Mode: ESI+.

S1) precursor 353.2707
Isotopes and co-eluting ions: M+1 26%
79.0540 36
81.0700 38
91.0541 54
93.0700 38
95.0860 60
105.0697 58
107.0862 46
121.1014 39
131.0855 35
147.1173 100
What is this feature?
Likely the lipid MG 18:3 (C21H36O4, [M+H]+). Confidence 0.81. Retention 338 s.
Peak assignments: 79.0540 = C6H7+; 81.0700 = C6H9+; 91.0541 = C7H7+; 93.0700 = C7H9+; 95.0860 = C7H11+; 105.0697 = C8H9+; 107.0862 = C8H11+; 121.1014 = C9H13+; 131.0855 = C10H11+; 147.1173 = C11H15+

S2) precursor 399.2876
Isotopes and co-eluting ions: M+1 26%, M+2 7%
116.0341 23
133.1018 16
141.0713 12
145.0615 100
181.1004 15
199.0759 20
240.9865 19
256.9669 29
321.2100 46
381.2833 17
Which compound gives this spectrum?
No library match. Formula: undetermined. By mass alone: 141.0713 C11H9+, 133.1018 C10H13+, 116.0341 C4H6NO3+. Retention 338 s.

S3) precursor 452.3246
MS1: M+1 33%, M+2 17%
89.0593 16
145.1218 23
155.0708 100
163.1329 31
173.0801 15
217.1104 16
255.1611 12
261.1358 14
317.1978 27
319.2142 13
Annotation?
Tentatively Bis[2-(2-butoxyethoxy)ethyl] hexandioate, CCCCOCCOCCOC(=O)CCCCC(=O)OCCOCCOCCCC or a related isomer (C22H42O8, [M+NH4]+). Confidence 0.58. Retention 338 s.
Peak assignments: 89.0593 = C4H9O2+; 145.1218 = C8H17O2+; 155.0708 = C8H11O3+; 163.1329 = C8H19O3+; 217.1104 = C13H15NO2+•; 319.2142 = C16H31O6+
Ranked candidates for C22H42O8 [M+NH4]+: Bis[2-(2-butoxyethoxy)ethyl] hexandioate, CCCCOCCOCCOC(=O)CCCCC(=O)OCCOCCOCCCC: 42%; none of these: 58%

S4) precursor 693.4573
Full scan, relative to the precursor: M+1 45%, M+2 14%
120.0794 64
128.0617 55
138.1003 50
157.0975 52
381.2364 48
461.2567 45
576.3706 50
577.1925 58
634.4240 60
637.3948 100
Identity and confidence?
Ion formula probably C34H65N2O12+. This ion alone may not settle the call. Retention 338 s.

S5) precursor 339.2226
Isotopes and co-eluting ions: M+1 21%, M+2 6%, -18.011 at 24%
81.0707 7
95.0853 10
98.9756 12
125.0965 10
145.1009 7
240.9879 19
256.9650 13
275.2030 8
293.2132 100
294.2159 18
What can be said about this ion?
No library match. Formula: undetermined. By mass alone: 95.0853 C7H11+, 81.0707 C6H9+. Retention 338 s.

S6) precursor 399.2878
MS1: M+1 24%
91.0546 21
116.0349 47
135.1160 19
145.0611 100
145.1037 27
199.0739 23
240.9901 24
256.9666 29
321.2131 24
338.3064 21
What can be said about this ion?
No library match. Tentative formulas, best first: C21H39N2O5+ (44% of fragment height). By mass alone: 145.0611 C5H9N2O3+, 116.0349 C4H6NO3+, 91.0546 C7H7+. Possible markers: 91.0546 (benzyl or tropylium). Retention 339 s.

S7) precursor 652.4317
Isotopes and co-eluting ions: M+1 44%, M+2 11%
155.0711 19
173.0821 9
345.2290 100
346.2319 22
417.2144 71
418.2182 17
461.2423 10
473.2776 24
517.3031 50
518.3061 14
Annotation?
C32H62NO12+; most likely C32H58O12 as [M+NH4]+. No structure assigned. Retention 340 s.

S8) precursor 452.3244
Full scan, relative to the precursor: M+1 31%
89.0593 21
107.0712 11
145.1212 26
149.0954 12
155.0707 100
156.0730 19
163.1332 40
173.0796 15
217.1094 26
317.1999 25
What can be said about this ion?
Ion formula probably C22H46NO8+. Confidence 0.58. Retention 340 s.
Peak assignments: 89.0593 = C4H9O2+; 107.0712 = C4H11O3+; 155.0707 = C8H11O3+; 163.1332 = C8H19O3+; 217.1094 = C13H15NO2+•

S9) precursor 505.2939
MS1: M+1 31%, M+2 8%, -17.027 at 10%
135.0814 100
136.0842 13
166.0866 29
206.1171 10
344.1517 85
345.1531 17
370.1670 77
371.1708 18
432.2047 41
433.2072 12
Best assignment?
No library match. Formula: undetermined. By mass alone: 135.0814 C9H11O+. Retention 340 s.

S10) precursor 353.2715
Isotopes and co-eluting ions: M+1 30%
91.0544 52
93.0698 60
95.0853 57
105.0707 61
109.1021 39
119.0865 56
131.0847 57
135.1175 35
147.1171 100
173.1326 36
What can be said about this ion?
Likely the lipid MG 18:3 (C21H36O4, [M+H]+). Confidence 0.80. Retention 341 s.
Peak assignments: 91.0544 = C7H7+; 93.0698 = C7H9+; 95.0853 = C7H11+; 105.0707 = C8H9+; 109.1021 = C8H13+; 119.0865 = C9H11+; 135.1175 = C10H15+; 147.1171 = C11H15+; 173.1326 = C13H17+

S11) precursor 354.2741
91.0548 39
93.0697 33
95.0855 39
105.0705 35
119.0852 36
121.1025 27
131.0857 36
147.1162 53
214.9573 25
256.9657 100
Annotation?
C21H37O4+; most likely C21H36O4 as [M+H]+. No structure assigned. The selected precursor is its M+1 isotope peak. Confidence 0.92. Retention 341 s.

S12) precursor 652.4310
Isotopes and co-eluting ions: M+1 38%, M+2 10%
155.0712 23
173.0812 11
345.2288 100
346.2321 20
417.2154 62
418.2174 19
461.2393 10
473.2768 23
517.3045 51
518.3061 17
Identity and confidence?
C32H62NO12+; most likely C32H58O12 as [M+NH4]+. No structure assigned. Retention 341 s.

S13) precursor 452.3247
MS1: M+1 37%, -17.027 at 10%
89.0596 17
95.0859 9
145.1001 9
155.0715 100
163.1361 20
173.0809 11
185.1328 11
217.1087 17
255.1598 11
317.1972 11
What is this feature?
Tentatively Bis[2-(2-butoxyethoxy)ethyl] hexandioate, CCCCOCCOCCOC(=O)CCCCC(=O)OCCOCCOCCCC or a related isomer (C22H42O8, [M+NH4]+). Confidence 0.58. Retention 341 s.
Peak assignments: 89.0596 = C4H9O2+; 95.0859 = C7H11+; 155.0715 = C8H11O3+; 163.1361 = C11H17N+•; 173.0809 = C8H13O4+; 185.1328 = C14H17+; 217.1087 = C10H17O5+
Ranked candidates for C22H42O8 [M+NH4]+: Bis[2-(2-butoxyethoxy)ethyl] hexandioate, CCCCOCCOCCOC(=O)CCCCC(=O)OCCOCCOCCCC: 35%; CCCCCCCCCCCC(=O)OCC(O)C1OCC(OCCO)C1OCCO: 15%; none of these: 50%

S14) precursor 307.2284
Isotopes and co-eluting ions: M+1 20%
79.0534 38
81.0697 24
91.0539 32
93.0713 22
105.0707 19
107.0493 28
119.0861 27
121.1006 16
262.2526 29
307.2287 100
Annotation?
Ion formula C19H31O3+; adduct and structure open. Retention 342 s.

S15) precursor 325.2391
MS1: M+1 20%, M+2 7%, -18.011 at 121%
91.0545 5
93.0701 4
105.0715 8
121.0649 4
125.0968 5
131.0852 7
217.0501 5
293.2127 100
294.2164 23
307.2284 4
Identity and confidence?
Tentatively the lipid FA 18:3;O2 methyl ester (C19H32O4, [M+H]+). Confidence 0.50. Retention 342 s.
Peak assignments: 91.0545 = C7H7+; 93.0701 = C7H9+; 121.0649 = C8H9O+; 125.0968 = C8H13O+; 131.0852 = C10H11+; 293.2127 = C18H29O3+ (CH4O lost); 307.2284 = C19H31O3+ (H2O lost)

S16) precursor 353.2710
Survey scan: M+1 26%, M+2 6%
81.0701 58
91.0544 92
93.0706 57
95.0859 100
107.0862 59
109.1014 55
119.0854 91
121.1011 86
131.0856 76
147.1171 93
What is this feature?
C21H37O4+; most likely C21H38O5 as [M+H-H2O]+. No structure assigned. Confidence 0.71. Retention 343 s.
Peak assignments: 81.0701 = C6H9+; 91.0544 = C7H7+; 93.0706 = C7H9+; 95.0859 = C7H11+; 107.0862 = C8H11+; 109.1014 = C8H13+; 119.0854 = C9H11+; 121.1011 = C9H13+; 131.0856 = C10H11+; 147.1171 = C11H15+

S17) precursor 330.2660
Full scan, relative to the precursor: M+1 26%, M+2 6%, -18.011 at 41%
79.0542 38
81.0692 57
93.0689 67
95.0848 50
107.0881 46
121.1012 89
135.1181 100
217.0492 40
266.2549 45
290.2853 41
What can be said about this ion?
Ion formula probably C18H36NO4+. Confidence 0.83. Retention 343 s.
Peak assignments: 79.0542 = C6H7+; 81.0692 = C6H9+; 95.0848 = C7H11+; 121.1012 = C9H13+; 135.1181 = C10H15+

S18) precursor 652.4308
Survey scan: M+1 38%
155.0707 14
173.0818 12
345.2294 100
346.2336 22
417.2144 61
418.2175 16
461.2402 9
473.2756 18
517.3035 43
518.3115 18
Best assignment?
C32H62NO12+; most likely C32H58O12 as [M+NH4]+. No structure assigned. Retention 343 s.

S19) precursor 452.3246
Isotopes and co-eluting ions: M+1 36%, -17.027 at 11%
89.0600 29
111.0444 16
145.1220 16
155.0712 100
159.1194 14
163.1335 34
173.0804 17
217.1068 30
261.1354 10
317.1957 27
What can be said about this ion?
Tentatively Bis[2-(2-butoxyethoxy)ethyl] hexandioate, CCCCOCCOCCOC(=O)CCCCC(=O)OCCOCCOCCCC or a related isomer (C22H42O8, [M+NH4]+). Confidence 0.58. Retention 343 s.
Peak assignments: 89.0600 = C4H9O2+; 111.0444 = C6H7O2+; 145.1220 = C8H17O2+; 155.0712 = C8H11O3+; 163.1335 = C8H19O3+; 173.0804 = C8H13O4+; 217.1068 = C10H17O5+
Ranked candidates for C22H42O8 [M+NH4]+: Bis[2-(2-butoxyethoxy)ethyl] hexandioate, CCCCOCCOCCOC(=O)CCCCC(=O)OCCOCCOCCCC: 32%; CCCCCCCCCCCC(=O)OCC(O)C1OCC(OCCO)C1OCCO: 13%; none of these: 55%

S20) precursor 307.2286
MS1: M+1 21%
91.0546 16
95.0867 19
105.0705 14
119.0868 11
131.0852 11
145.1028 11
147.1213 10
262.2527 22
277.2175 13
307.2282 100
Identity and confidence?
Ion formula C19H31O3+; adduct and structure open. Confidence 1.00. Retention 343 s.
Peak assignments: 91.0546 = C7H7+; 95.0867 = C7H11+; 105.0705 = C8H9+; 119.0868 = C9H11+; 131.0852 = C10H11+; 277.2175 = C18H29O2+ (CH2O lost); 307.2282 = precursor
Ranked candidates for C19H30O3 [M+H]+: Oxandrolone, CC12COC(=O)CC1CCC1C2CCC2(C)C1CCC2(C)O: 14%; none of these: 86%

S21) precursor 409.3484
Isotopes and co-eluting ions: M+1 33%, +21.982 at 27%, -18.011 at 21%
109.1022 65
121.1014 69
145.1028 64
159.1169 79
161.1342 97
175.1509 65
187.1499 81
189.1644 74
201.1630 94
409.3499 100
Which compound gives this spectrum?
Ion formula C29H45O+; adduct and structure open. Confidence 1.00. Retention 343 s.
Peak assignments: 109.1022 = C8H13+; 121.1014 = C9H13+; 159.1169 = C12H15+; 187.1499 = C14H19+; 189.1644 = C14H21+; 409.3499 = precursor

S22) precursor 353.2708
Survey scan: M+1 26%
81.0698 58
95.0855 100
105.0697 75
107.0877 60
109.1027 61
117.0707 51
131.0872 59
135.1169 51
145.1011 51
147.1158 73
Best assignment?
C21H37O4+; most likely C21H38O5 as [M+H-H2O]+. No structure assigned. Confidence 0.71. Retention 344 s.
Peak assignments: 81.0698 = C6H9+; 95.0855 = C7H11+; 105.0697 = C8H9+; 117.0707 = C9H9+; 135.1169 = C10H15+; 145.1011 = C11H13+

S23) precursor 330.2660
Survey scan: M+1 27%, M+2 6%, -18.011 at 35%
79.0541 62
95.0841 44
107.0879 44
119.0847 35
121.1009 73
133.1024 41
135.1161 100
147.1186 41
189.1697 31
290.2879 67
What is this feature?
Ion formula probably C18H36NO4+. This scan alone may not settle the call. Retention 345 s.

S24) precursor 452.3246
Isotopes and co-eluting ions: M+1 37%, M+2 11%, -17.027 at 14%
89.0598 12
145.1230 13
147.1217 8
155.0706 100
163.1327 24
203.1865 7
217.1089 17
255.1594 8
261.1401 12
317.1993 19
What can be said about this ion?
Tentatively Bis[2-(2-butoxyethoxy)ethyl] hexandioate, CCCCOCCOCCOC(=O)CCCCC(=O)OCCOCCOCCCC or a related isomer (C22H42O8, [M+NH4]+). Confidence 0.58. Retention 345 s.
Peak assignments: 89.0598 = C4H9O2+; 145.1230 = C8H17O2+; 155.0706 = C8H11O3+; 163.1327 = C8H19O3+; 217.1089 = C10H17O5+
Ranked candidates for C22H42O8 [M+NH4]+: Bis[2-(2-butoxyethoxy)ethyl] hexandioate, CCCCOCCOCCOC(=O)CCCCC(=O)OCCOCCOCCCC: 32%; CCCCCCCCCCCC(=O)OCC(O)C1OCC(OCCO)C1OCCO: 12%; none of these: 56%

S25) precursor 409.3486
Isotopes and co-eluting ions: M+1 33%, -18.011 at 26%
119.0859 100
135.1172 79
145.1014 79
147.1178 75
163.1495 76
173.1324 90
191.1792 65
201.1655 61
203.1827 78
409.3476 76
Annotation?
Ion formula probably C29H45O+. Confidence 0.90. Retention 345 s.
Peak assignments: 119.0859 = C9H11+; 135.1172 = C10H15+; 145.1014 = C11H13+; 147.1178 = C11H15+; 163.1495 = C12H19+; 173.1324 = C13H17+; 191.1792 = C14H23+; 201.1655 = C15H21+; 409.3476 = precursor

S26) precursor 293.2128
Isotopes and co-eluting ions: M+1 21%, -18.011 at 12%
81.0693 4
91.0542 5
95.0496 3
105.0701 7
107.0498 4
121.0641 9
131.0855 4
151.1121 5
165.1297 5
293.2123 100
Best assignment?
Ion formula C18H29O3+; adduct and structure open. Confidence 0.99. Retention 345 s.
Peak assignments: 81.0693 = C6H9+; 91.0542 = C7H7+; 95.0496 = C6H7O+; 105.0701 = C8H9+; 107.0498 = C7H7O+; 131.0855 = C10H11+; 151.1121 = C10H15O+; 293.2123 = precursor
Ranked candidates for C18H28O3 [M+H]+: FA 18:4+1O, CCC=CCC1C(=O)C=CC1CCCCCCCC(=O)O: 16%; 10-OPDA, CCC=CCC1C=CC(=O)C1CCCCCCCC(=O)O: 7%; 8-[5-[(E)-hex-1-enyl]furan-2-yl]octanoic acid, CCCCC=Cc1ccc(CCCCCCCC(=O)O)o1: 4%; none of these: 73%

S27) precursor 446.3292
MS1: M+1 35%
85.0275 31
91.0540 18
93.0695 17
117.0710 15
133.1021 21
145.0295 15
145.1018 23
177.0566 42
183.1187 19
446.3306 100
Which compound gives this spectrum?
Ion formula C27H44NO4+; adduct and structure open. Retention 346 s.

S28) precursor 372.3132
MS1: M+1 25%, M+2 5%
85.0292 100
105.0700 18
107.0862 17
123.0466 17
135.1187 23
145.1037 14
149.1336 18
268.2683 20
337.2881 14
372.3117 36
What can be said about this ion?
Ion formula probably C21H42NO4+. Confidence 0.61. Retention 346 s.
Peak assignments: 85.0292 = C4H5O2+; 105.0700 = C8H9+; 107.0862 = C8H11+; 149.1336 = C11H17+; 372.3117 = precursor

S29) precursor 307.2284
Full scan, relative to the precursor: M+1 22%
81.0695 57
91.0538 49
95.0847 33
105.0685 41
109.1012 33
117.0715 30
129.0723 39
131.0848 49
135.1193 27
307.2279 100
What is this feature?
Ion formula C19H31O3+; adduct and structure open. This scan alone may not settle the call. Retention 347 s.

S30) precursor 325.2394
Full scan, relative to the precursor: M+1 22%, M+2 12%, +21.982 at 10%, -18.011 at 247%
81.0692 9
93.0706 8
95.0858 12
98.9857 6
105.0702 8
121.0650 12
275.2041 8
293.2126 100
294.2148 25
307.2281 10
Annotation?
C19H33O4+; most likely C19H32O4 as [M+H]+. No structure assigned. Confidence 0.84. Retention 347 s.
Peak assignments: 81.0692 = C6H9+; 93.0706 = C7H9+; 95.0858 = C7H11+; 105.0702 = C8H9+; 121.0650 = C8H9O+; 293.2126 = C18H29O3+ (CH4O lost); 307.2281 = C19H31O3+ (H2O lost)

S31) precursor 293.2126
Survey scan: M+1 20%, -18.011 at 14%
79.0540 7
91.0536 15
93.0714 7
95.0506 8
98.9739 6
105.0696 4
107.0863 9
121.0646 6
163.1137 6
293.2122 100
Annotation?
Ion formula C18H29O3+; adduct and structure open. Retention 347 s.

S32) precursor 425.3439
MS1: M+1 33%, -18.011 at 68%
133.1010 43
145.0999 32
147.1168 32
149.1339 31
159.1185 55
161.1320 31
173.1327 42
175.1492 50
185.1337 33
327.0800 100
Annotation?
Ion formula C29H45O2+; adduct and structure open. Confidence 0.94. Retention 348 s.
Peak assignments: 133.1010 = C10H13+; 147.1168 = C11H15+; 149.1339 = C11H17+; 161.1320 = C12H17+; 173.1327 = C13H17+; 175.1492 = C13H19+; 185.1337 = C14H17+

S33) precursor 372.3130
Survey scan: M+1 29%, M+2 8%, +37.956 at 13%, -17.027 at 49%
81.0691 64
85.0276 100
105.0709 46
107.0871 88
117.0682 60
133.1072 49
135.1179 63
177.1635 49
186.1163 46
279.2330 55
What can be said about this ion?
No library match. Formula: undetermined. By mass alone: 135.1179 C10H15+, 105.0709 C8H9+. Retention 348 s.

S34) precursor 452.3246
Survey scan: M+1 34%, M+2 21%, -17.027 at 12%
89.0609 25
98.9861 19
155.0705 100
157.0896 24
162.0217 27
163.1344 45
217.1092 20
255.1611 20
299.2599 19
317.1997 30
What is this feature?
Ion formula probably C22H46NO8+. Confidence 0.58. Retention 348 s.
Peak assignments: 89.0609 = C4H9O2+; 155.0705 = C8H11O3+; 157.0896 = C11H11N+•; 163.1344 = C8H19O3+; 217.1092 = C10H17O5+; 299.2599 = C18H35O3+

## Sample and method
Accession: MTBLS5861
